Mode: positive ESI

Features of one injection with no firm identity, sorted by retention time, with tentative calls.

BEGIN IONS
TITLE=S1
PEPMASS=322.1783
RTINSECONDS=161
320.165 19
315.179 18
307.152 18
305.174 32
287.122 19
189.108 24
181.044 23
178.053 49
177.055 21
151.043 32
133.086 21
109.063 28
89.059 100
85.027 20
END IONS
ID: Small ions: 89.059 C4H9O2+. Commonly read as 89.059 (polyethylene glycol unit), though other structures fit. No confident formula. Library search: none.

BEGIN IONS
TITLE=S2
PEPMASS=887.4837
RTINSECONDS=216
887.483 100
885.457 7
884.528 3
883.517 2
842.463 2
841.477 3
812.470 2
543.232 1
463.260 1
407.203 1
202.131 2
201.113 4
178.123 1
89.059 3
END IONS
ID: Precursor loses CH2O2 to 841.477. Small ions: 89.059 C4H9O2+. Commonly read as 89.059 (polyethylene glycol unit), though other structures fit. No confident formula. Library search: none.

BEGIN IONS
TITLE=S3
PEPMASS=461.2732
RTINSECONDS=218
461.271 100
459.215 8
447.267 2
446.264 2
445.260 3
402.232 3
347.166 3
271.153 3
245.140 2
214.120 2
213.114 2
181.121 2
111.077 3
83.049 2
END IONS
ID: Small ions: 83.049 C5H7O+. No confident formula. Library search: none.

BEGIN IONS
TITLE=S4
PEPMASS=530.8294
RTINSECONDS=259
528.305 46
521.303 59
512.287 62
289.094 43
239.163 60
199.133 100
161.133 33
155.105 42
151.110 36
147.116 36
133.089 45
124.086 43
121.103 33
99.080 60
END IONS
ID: Small ions: 147.116 C11H15+, 124.086 C6H10N3+, 99.080 C6H11O+. No confident formula. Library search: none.

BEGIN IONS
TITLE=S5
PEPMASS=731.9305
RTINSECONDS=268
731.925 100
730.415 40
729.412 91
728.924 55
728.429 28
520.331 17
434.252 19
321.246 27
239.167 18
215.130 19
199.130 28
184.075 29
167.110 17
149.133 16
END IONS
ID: No confident formula. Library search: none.

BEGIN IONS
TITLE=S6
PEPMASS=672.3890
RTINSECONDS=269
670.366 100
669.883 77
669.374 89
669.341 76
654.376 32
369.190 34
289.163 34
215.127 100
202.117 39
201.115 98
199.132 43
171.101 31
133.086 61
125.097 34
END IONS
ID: Precursor loses H2O to 654.376. Small ions: 171.101 C9H15O3+, 133.086 C6H13O3+. Commonly read as 133.086 (polyethylene glycol unit), though other structures fit. No confident formula. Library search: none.

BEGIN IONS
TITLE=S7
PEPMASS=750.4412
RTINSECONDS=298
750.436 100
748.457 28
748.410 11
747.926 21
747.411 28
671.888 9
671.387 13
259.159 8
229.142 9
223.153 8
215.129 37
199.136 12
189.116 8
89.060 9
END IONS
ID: Small ions: 89.060 C4H9O2+. Commonly read as 89.060 (polyethylene glycol unit), though other structures fit. No confident formula. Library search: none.

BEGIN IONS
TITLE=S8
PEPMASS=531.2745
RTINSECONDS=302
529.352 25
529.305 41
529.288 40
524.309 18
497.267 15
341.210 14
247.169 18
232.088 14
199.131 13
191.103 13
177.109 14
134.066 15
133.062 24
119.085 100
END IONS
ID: Small ions: 119.085 C9H11+. No confident formula. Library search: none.
